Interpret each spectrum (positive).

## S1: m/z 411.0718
strong [>25%]: [205.0493 [C11H9O4+], 365.0648 [C20H13O7+ (loss of CH2O2)], 233.0446 [C12H9O5+], 309.0746 [C18H13O5+], 337.0702 [C19H13O6+ (loss of C2H2O3)], 393.0587 [C21H13O8+ (loss of H2O)], 177.0534 [C10H9O3+]]
medium [5-25%]: [319.0582 [C19H11O5+ (loss of C2H4O4)], 281.0799 [C17H13O4+], 383.0770 [C20H15O8+ (loss of CO)], 291.0670 [C18H11O4+], 265.0862 [C17H13O3+], 355.0770 [C19H15O7+ (loss of C2O2)], 253.0826, 105.0682, 161.0566, 77.0365 [C6H5+], 205.0140, 307.0244, 227.0334 [C13H7O4+], 125.0275, 350.0815, 347.0577 [C20H11O6+ (loss of CH2O2 + H2O)], 189.0653, 271.0961, 176.0472, 175.0359, 164.0441, 324.0594, 338.0701, 103.0550 [C8H7+], 133.0666, 339.0874 [C19H15O6+ (loss of C2O3)], 151.0432]
weak [<5%]: [121.0292 [C7H5O2+], 327.0894]
Likely formula C21H14O9 ([M+H]+, ion C21H15O9+). Elutes at 120 s.

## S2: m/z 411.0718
strong [>25%]: [177.0540 [C10H9O3+], 225.0913, 253.0868, 121.0635, 205.0490 [C11H9O4+], 149.0625, 91.0548 [C7H7+], 281.0783 [C17H13O4+], 263.0699 [C17H11O3+], 179.0858 [C14H11+], 77.0365 [C6H5+], 309.0789]
medium [5-25%]: [176.0476, 235.0737 [C16H11O2+], 67.0191 [C4H3O+], 178.0758, 238.0641, 255.0262, 207.0828, 41.0381 [C3H5+], 137.0233 [C7H5O3+], 53.0382 [C4H5+], 151.0398 [C8H7O3+], 241.0455, 227.0292, 147.0398, 191.0856 [C15H11+], 165.0693 [C13H9+], 68.9947, 105.0683, 291.0611 [C18H11O4+], 199.0745 [C13H11O2+], 175.0402 [C10H7O3+], 203.0296, 104.0222, 197.0959]
Likely formula C21H14O9 ([M+H]+, ion C21H15O9+). This scan alone may not settle the call. Elutes at 120 s.

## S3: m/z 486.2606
strong [>25%]: [70.0651 [C4H8N+], 439.2590]
medium [5-25%]: [298.1444 [C18H20NO3+], 370.2010 [C22H28NO4+], 136.1115 [C9H14N+], 324.2001, 352.1895, 96.0829, 262.1071 [C14H16NO4+], 152.1468]
weak [<5%]: [176.1448 [C12H18N+], 164.1452, 216.0668 [C12H10NO3+], 82.0659 [C5H8N+], 334.1801 [C22H24NO2+], 190.0488, 162.1278, 160.1136, 276.1277, 367.1972, 256.0988, 254.1171, 320.1658, 107.0871, 186.0553, 93.0695, 204.0655, 320.1460, 252.1044, 95.0731, 295.1208, 282.1488, 292.1358, 258.1104, 440.2663, 123.1032]
Likely formula C26H35N3O6 ([M+H]+, ion C26H36N3O6+). Elutes at 122 s.

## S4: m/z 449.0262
strong [>25%]: [73.0286 [C3H5O2+], 263.0369, 246.0498, 245.0531]
medium [5-25%]: [213.0206]
Likely formula C21H14O9 ([M+K]+, ion C21H14KO9+). Another ion of the same compound would help confirm this. Elutes at 122 s.

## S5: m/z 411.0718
strong [>25%]: [393.0589 [C21H13O8+ (loss of H2O)], 365.0651 [C20H13O7+ (loss of CH2O2)], 205.0493 [C11H9O4+], 233.0454 [C12H9O5+], 411.0704 [C21H15O9+ precursor], 337.0713 [C19H13O6+ (loss of C2H2O3)]]
medium [5-25%]: [383.0766 [C20H15O8+ (loss of CO)], 309.0750 [C18H13O5+], 177.0533 [C10H9O3+], 367.0804 [C20H15O7+ (loss of CO2)], 177.0181 [C9H5O4+], 355.0807 [C19H15O7+ (loss of C2O2)], 321.0736 [C19H13O5+ (loss of C2H2O4)], 234.0495]
weak [<5%]: [327.0844 [C18H15O6+ (loss of C3O3)], 375.0491 [C21H11O7+ (loss of 2 H2O)], 232.0303, 347.0514 [C20H11O6+ (loss of CH2O2 + H2O)], 384.0724, 151.0397, 231.0295, 207.0628, 65.0395, 149.0583, 349.0701, 340.0556, 205.0139, 203.0342, 339.1033, 281.0771, 394.0864, 267.0650, 225.0612, 215.0720, 160.0522]
Likely formula C21H14O9 ([M+H]+, ion C21H15O9+). Elutes at 123 s.

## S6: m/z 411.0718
strong [>25%]: [205.0488 [C11H9O4+], 365.0638 [C20H13O7+ (loss of CH2O2)], 337.0715 [C19H13O6+ (loss of C2H2O3)], 309.0750 [C18H13O5+], 177.0540 [C10H9O3+], 233.0447 [C12H9O5+], 393.0591 [C21H13O8+ (loss of H2O)]]
medium [5-25%]: [265.0862 [C17H13O3+], 319.0581 [C19H11O5+ (loss of C2H4O4)], 281.0788 [C17H13O4+], 151.0397 [C8H7O3+], 293.0807 [C18H13O4+], 327.0845 [C18H15O6+ (loss of C3O3)], 383.0769 [C20H15O8+ (loss of CO)], 339.0820 [C19H15O6+ (loss of C2O3)], 67.0193 [C4H3O+], 247.0748 [C17H11O2+], 355.0746, 299.0934, 179.0363, 291.0653 [C18H11O4+], 349.0753, 321.0747 [C19H13O5+ (loss of C2H2O4)], 347.0573 [C20H11O6+ (loss of CH2O2 + H2O)], 311.0836, 203.0342 [C11H7O4+], 79.0532 [C6H7+], 235.0743 [C16H11O2+], 253.0847, 394.0594, 306.0386, 161.0617, 178.0619]
weak [<5%]: [80.0567, 263.0754, 69.0348 [C4H5O+]]
Likely formula C21H14O9 ([M+H]+, ion C21H15O9+). Elutes at 123 s.

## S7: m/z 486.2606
strong [>25%]: [70.0650 [C4H8N+], 439.2587, 370.1988]
medium [5-25%]: [298.1392 [C13H20N3O5+], 262.1072 [C14H16NO4+], 176.1443 [C12H18N+], 136.1149, 164.1450, 295.1560, 96.0796 [C6H10N+], 281.0307]
weak [<5%]: [243.0820 [C18H11O+], 107.0834 [C8H11+], 294.1474, 82.0641 [C5H8N+], 67.0428, 204.0652, 148.0394, 298.1801, 325.1500, 296.1660, 228.0660, 284.1274, 300.1231, 258.1157, 238.0910]
Likely formula C26H35N3O6 ([M+H]+, ion C26H36N3O6+). Elutes at 124 s.

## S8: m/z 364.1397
strong [>25%]: [233.0810 [C13H13O4+], 251.0906 [C13H15O5+]]
medium [5-25%]: [114.0546 [C5H8NO2+]]
weak [<5%]: [239.0947, 205.0842 [C12H13O3+], 72.0809, 142.0498, 126.0564, 364.1363 [C18H22NO7+ precursor], 136.9309, 178.0271]
Likely formula C18H21NO7 ([M+H]+, ion C18H22NO7+). This scan alone may not settle the call. Elutes at 125 s.
Possible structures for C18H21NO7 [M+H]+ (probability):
- CCC(NC(=O)Cc1c(C)c2cc(OC)c(OC)cc2oc1=O)C(=O)O (0.28)
- CCC(NC(=O)Cc1c(C)c2c(OC)cc(OC)cc2oc1=O)C(=O)O (0.13)
- COc1cc2oc(=O)c(CC(=O)NCCCC(=O)O)c(C)c2cc1OC (0.04)
- CCC(NC(=O)Cc1c(C)c2ccc(OC)c(OC)c2oc1=O)C(=O)O (0.03)
- COc1cc(OC)c2c(C)c(CC(=O)NCCCC(=O)O)c(=O)oc2c1 (0.03)
- none of these (0.49)

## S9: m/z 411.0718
strong [>25%]: [393.0607 [C21H13O8+ (loss of H2O)], 233.0464 [C12H9O5+], 205.0496 [C11H9O4+], 365.0630 [C20H13O7+ (loss of CH2O2)], 411.0714 [C21H15O9+ precursor], 337.0680 [C19H13O6+ (loss of C2H2O3)], 383.0775 [C20H15O8+ (loss of CO)], 79.0523 [C6H7+]]
medium [5-25%]: [309.0745 [C18H13O5+], 209.0926, 347.0515 [C20H11O6+ (loss of CH2O2 + H2O)], 177.0539 [C10H9O3+], 349.0702 [C20H13O6+ (loss of CH2O3)], 394.6979, 319.0644, 355.0749, 314.8508, 267.0316]
weak [<5%]: [367.0864, 393.3234]
Likely formula C21H14O9 ([M+H]+, ion C21H15O9+). Elutes at 125 s.

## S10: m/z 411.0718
strong [>25%]: [337.0687 [C19H13O6+ (loss of C2H2O3)], 205.0509 [C11H9O4+], 177.0563, 233.0413 [C12H9O5+], 161.0600 [C10H9O2+]]
medium [5-25%]: [226.8880, 393.0585 [C21H13O8+ (loss of H2O)], 297.0726 [C17H13O5+], 365.0632 [C20H13O7+ (loss of CH2O2)], 209.0924, 265.0866 [C17H13O3+], 309.0685, 339.0879 [C19H15O6+ (loss of C2O3)], 263.0695 [C17H11O3+], 205.0094, 178.0581, 176.0451, 230.9984, 175.0406 [C10H7O3+], 310.0718, 281.0788 [C17H13O4+], 375.0495 [C21H11O7+ (loss of 2 H2O)], 77.0398 [C6H5+], 53.0385 [C4H5+], 291.0614 [C18H11O4+], 351.0518 [C19H11O7+ (loss of C2H4O2)], 347.0515 [C20H11O6+ (loss of CH2O2 + H2O)], 131.0464, 232.0344, 293.0815 [C18H13O4+], 43.0161 [C2H3O+], 203.0027, 287.0538 [C15H11O6+], 97.0306, 292.0764]
weak [<5%]: [337.8607]
Likely formula C21H14O9 ([M+H]+, ion C21H15O9+). This scan alone may not settle the call. Elutes at 125 s.

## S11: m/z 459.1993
strong [>25%]: [176.0438]
medium [5-25%]: [215.0668 [C11H12NaO3+], 177.0906 [C11H13O2+], 217.9861, 375.0209, 312.0301]
weak [<5%]: [253.0214, 243.0659]
Likely formula C23H32O8 ([M+Na]+, ion C23H32NaO8+). This scan alone may not settle the call. Elutes at 126 s.
Possible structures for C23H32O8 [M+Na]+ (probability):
- 10,11-dihydroxy-citreoviridin, COc1cc(=O)oc(C=CC=CC(O)C(O)C(C)=CC2(C)OC(C)C(C)(O)C2O)c1C (0.44)
- CCC1OC2(C)C(O)C(CC(O)C=CC=Cc3oc(=O)cc(OC)c3C)OC1(C)C2O (0.09)
- none of these (0.47)

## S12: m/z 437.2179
strong [>25%]: [223.0969 [C12H15O4+], 349.1650 [C19H25O6+ (loss of C4H8O2)], 221.0815 [C12H13O4+], 331.1547 [C19H23O5+]]
medium [5-25%]: [313.1442, 285.1498 [C18H21O3+], 139.0384 [C7H7O3+], 195.0633 [C10H11O4+]]
weak [<5%]: [109.0668, 109.1029, 177.0914, 181.1240, 43.0184, 111.0812, 179.0705, 157.1018, 235.0973, 245.1179, 217.0838, 97.0654, 185.1181, 127.0768, 273.1167, 137.0970, 187.1126, 169.0611, 145.1021, 205.0886, 225.0851, 419.2100, 151.0766, 169.1015, 154.0625, 55.0174, 165.0540, 229.1635]
Likely formula C23H32O8 ([M+H]+, ion C23H33O8+). This scan alone may not settle the call. Elutes at 127 s.
Possible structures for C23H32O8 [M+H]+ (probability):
- 10,11-dihydroxy-citreoviridin, COc1cc(=O)oc(C=CC=CC(O)C(O)C(C)=CC2(C)OC(C)C(C)(O)C2O)c1C (0.34)
- CCC1OC2(C)C(O)C(CC(O)C=CC=Cc3oc(=O)cc(OC)c3C)OC1(C)C2O (0.07)
- none of these (0.59)

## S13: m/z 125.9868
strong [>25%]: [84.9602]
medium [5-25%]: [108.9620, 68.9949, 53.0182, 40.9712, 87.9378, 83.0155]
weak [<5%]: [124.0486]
Reads as inorganic or metal-containing ion. This scan alone may not settle the call. Elutes at 129 s.

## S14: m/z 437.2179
strong [>25%]: [223.0970 [C12H15O4+], 349.1651 [C19H25O6+ (loss of C4H8O2)], 221.0806 [C12H13O4+]]
medium [5-25%]: [313.1435, 331.1528 [C19H23O5+], 285.1476 [C18H21O3+], 235.0977 [C13H15O4+], 109.0631 [C7H9O+], 205.0835 [C12H13O3+]]
weak [<5%]: [97.0648 [C6H9O+], 350.1681, 224.1006, 139.0380, 127.0787, 204.8706, 195.0632, 217.0861, 113.0605, 111.0791, 222.0875, 241.0867, 133.0662, 159.0788, 209.0822, 193.0880, 173.0976, 223.2271, 283.1324, 389.0932, 151.0740, 383.1852, 257.1185, 85.0643, 341.1783, 69.0721, 349.3214]
Likely formula C23H32O8 ([M+H]+, ion C23H33O8+). This scan alone may not settle the call. Elutes at 129 s.
Possible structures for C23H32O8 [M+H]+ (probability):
- 10,11-dihydroxy-citreoviridin, COc1cc(=O)oc(C=CC=CC(O)C(O)C(C)=CC2(C)OC(C)C(C)(O)C2O)c1C (0.34)
- CCC1OC2(C)C(O)C(CC(O)C=CC=Cc3oc(=O)cc(OC)c3C)OC1(C)C2O (0.07)
- none of these (0.59)

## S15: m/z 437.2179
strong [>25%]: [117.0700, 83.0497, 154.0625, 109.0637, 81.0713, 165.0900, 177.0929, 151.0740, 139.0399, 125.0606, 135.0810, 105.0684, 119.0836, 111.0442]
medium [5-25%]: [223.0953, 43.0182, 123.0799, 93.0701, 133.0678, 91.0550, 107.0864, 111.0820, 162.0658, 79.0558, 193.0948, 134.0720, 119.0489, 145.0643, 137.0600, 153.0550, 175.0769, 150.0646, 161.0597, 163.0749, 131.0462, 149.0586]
By mass alone: 111.0820 C7H11O+, 107.0864 C8H11+, 93.0701 C7H9+, 81.0713 C6H9+, 79.0558 C6H7+, 43.0182 C2H3O+. Elutes at 129 s.

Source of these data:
Species: Penicillium manginii
Mass spectrometer: 6545 Q-TOF LC/MS
This injection: genotype: wild type; strain: 31230; time: 11 days; medium: CY90; extract: diluted in acetonitrile
Data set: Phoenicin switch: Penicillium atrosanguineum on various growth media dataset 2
